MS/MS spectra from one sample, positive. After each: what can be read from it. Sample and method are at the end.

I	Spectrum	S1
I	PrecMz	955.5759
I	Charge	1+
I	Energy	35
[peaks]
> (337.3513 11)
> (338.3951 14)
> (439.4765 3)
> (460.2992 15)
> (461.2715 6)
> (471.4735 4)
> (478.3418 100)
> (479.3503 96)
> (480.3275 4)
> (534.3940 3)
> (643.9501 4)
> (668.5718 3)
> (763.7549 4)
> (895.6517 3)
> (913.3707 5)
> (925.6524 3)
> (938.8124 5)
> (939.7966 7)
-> A weak lead: LPE 18:2, C23H44NO7P, [2M+H]+. This ion alone may not settle the call. Estimated probability 0.54. tR 4779 s.

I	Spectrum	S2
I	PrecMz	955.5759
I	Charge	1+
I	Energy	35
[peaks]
> (337.2321 24) C15H33N2O6+
> (460.2245 22)
> (478.3321 100) C31H44NO3+
> (545.7387 4)
> (576.5528 4)
> (611.5662 5)
> (615.5366 4)
> (639.4697 5)
> (662.7587 5)
> (727.3182 4)
> (780.0931 10)
> (793.6741 4)
> (908.5815 11)
> (919.6832 4)
> (922.6684 5)
> (931.6196 4)
> (936.6716 44)
> (937.5944 5)
-> A weak lead: LPE 18:2, C23H44NO7P, [2M+H]+. This ion alone may not settle the call. Estimated probability 0.52. tR 4772 s.

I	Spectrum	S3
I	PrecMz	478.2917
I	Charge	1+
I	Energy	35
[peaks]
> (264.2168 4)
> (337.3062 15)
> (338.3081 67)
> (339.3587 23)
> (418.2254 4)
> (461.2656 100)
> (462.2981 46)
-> Ion formula probably C23H45NO7P+. A better scan would help confirm this. tR 4771 s.

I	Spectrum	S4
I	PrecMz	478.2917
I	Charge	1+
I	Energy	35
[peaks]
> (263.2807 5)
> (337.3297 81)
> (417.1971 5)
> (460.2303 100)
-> Ion formula probably C23H45NO7P+. A better scan would help confirm this. Some main peaks are unassigned, so the spectrum may be mixed. tR 4760 s.

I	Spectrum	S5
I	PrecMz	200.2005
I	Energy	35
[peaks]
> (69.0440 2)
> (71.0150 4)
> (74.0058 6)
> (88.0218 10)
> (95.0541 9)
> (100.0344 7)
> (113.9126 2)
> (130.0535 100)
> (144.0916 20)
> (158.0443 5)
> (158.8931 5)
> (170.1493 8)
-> Ion formula probably C12H26NO+. Some main peaks are unassigned, so the spectrum may be mixed. tR 4841 s.

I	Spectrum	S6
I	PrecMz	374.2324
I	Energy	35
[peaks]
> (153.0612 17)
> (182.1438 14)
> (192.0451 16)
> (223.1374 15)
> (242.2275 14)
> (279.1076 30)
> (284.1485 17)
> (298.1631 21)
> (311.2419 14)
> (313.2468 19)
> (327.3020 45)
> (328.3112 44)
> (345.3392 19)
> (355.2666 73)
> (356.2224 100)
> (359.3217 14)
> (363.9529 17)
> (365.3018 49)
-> Ion formula probably C22H32NO4+. Some main peaks are unassigned, so the spectrum may be mixed. The spectrum may be mixed. tR 4795 s.

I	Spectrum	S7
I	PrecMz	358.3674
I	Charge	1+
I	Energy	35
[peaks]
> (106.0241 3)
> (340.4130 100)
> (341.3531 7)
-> Ion formula probably C22H48NO2+. A better scan would help confirm this. Some main peaks are unassigned, so the spectrum may be mixed. tR 4775 s.

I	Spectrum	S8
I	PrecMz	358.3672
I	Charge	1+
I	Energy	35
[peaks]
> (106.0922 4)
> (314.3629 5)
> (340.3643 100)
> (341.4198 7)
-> Ion formula probably C22H48NO2+. A better scan would help confirm this. Some main peaks are unassigned, so the spectrum may be mixed. tR 4777 s.

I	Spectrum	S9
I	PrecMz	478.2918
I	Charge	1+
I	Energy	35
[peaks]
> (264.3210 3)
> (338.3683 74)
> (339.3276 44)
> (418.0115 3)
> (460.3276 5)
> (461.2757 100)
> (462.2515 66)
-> Ion formula probably C23H45NO7P+. A better scan would help confirm this. Some main peaks are unassigned, so the spectrum may be mixed. tR 4769 s.

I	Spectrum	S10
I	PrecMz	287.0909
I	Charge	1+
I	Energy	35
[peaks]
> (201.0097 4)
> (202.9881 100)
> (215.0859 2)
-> Ion formula probably C16H15O5+. A better scan would help confirm this. Some main peaks are unassigned, so the spectrum may be mixed. tR 4840 s.

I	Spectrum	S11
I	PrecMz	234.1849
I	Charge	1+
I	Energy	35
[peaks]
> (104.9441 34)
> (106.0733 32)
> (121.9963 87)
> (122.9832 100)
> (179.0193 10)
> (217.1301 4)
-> Ion formula probably C15H24NO+. Some main peaks are unassigned, so the spectrum may be mixed. tR 4825 s.

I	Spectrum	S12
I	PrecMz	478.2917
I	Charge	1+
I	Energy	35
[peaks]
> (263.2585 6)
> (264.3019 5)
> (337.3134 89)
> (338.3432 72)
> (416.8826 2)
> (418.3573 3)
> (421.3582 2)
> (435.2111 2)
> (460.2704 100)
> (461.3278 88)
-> Ion formula probably C23H45NO7P+. A better scan would help confirm this. Some main peaks are unassigned, so the spectrum may be mixed. tR 4761 s.

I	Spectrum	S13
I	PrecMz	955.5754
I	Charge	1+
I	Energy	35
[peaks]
> (337.3003 18)
> (460.2156 9) C25H36NO3P2+
> (478.2695 100) C19H46NO8P2+
> (937.1664 2)
-> A weak lead: LPE 18:2, C23H44NO7P, [2M+H]+. This ion alone may not settle the call. Estimated probability 0.62. tR 4771 s.

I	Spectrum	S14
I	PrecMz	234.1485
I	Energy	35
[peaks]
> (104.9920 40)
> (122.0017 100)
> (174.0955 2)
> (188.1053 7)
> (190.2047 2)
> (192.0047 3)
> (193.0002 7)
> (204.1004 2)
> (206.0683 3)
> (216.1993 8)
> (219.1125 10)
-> Ion formula probably C14H20NO2+. A better scan would help confirm this. Some main peaks are unassigned, so the spectrum may be mixed. tR 4753 s.

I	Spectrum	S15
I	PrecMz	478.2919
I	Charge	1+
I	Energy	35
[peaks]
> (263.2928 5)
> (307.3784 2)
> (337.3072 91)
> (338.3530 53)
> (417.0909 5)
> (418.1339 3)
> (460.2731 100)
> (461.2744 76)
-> Ion formula probably C23H45NO7P+. A better scan would help confirm this. Some main peaks are unassigned, so the spectrum may be mixed. tR 4763 s.

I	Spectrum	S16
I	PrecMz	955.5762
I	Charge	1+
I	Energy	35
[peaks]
> (337.3179 10)
> (338.3621 13)
> (460.2715 19)
> (461.2670 12)
> (478.2598 100) C29H36NO5+
> (479.2167 98)
> (604.6945 3)
> (648.5234 2)
> (675.5147 8) C36H71N2O9+
> (861.8406 4)
> (869.2335 4)
> (920.4021 3)
> (921.2230 3)
> (926.0101 6)
> (926.7361 2)
> (938.7576 4)
> (939.5629 13) C46H87NO14P2+•
> (940.2285 3)
-> A weak lead: LPE 18:2, C23H44NO7P, [2M+H]+. This ion alone may not settle the call. Estimated probability 0.58. tR 4777 s.

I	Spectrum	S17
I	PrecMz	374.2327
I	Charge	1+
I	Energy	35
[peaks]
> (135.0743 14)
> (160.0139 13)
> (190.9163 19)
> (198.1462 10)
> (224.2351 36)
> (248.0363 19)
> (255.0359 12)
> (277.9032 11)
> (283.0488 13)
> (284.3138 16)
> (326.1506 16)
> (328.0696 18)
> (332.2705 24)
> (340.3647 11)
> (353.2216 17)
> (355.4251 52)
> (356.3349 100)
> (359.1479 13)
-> Ion formula probably C22H32NO4+. A better scan would help confirm this. Some main peaks are unassigned, so the spectrum may be mixed. tR 4790 s.

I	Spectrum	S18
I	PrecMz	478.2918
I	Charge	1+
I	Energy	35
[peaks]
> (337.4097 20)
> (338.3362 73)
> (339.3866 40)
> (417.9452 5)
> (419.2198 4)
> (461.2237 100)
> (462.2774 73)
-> Ion formula probably C23H45NO7P+. A better scan would help confirm this. Some main peaks are unassigned, so the spectrum may be mixed. tR 4768 s.

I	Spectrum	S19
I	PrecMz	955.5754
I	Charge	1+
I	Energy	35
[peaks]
> (337.2083 8)
> (432.7013 7)
> (460.0385 12)
> (478.3782 100)
> (552.1953 6) C19H40NO13P2+
> (629.4896 7)
> (711.0735 9)
> (733.6926 7)
> (790.2718 21)
> (793.2737 7)
> (793.9065 8)
> (808.5820 12)
> (893.5153 11) C44H81NO13P2+•
> (910.5151 17)
> (919.5787 7)
> (924.5499 8)
> (936.4336 9)
> (937.6077 29)
-> A weak lead: LPE 18:2, C23H44NO7P, [2M+H]+. This ion alone may not settle the call. Estimated probability 0.55. tR 4769 s.

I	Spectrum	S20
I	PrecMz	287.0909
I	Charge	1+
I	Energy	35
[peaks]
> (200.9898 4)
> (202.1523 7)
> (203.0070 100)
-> Ion formula probably C16H15O5+. A better scan would help confirm this. Some main peaks are unassigned, so the spectrum may be mixed. tR 4838 s.

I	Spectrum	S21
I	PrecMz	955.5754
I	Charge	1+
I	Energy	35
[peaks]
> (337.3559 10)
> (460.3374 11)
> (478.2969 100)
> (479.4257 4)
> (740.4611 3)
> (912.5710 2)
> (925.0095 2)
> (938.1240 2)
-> A weak lead: LPE 18:2, C23H44NO7P, [2M+H]+. This ion alone may not settle the call. Estimated probability 0.64. tR 4770 s.

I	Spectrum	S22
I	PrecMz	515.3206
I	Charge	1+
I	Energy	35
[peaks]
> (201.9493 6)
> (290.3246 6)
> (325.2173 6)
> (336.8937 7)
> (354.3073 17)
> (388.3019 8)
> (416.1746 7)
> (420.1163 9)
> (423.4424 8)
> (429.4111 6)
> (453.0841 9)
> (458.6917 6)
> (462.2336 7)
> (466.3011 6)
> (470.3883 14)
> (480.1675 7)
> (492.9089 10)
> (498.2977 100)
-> Tentative formulas, best first: C28H43N4O5+ 0.30. tR 4841 s.

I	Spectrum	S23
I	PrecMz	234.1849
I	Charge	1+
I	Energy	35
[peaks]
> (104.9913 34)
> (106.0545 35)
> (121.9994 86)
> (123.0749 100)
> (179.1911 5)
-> Ion formula probably C15H24NO+. Some main peaks are unassigned, so the spectrum may be mixed. tR 4789 s.

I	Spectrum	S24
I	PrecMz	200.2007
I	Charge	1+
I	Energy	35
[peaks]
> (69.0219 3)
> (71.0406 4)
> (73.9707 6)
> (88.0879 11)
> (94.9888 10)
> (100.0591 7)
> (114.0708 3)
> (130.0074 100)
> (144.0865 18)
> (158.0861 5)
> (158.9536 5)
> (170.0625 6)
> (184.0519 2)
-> Ion formula probably C12H26NO+. Some main peaks are unassigned, so the spectrum may be mixed. tR 4842 s.

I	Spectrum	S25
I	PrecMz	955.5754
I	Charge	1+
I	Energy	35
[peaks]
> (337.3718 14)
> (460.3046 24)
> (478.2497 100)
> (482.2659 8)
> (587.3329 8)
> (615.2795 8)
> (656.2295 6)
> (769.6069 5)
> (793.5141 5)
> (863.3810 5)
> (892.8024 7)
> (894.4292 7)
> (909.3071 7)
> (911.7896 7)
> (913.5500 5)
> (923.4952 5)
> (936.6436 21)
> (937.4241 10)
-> Ion formula probably C46H89N2O14P2+. This ion alone may not settle the call. tR 4770 s.

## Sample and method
Listed for the study as a whole: Petroselinum crispum, blank sample
MS platform: LTQ-FT (Thermo Fisher Scientific)
Sample metadata: organism: Petroselinum crispum; tissue: shoot; treatment: cultivation shelf grown; cultivar: Paramount
Title: LC-MS analysis of parsley
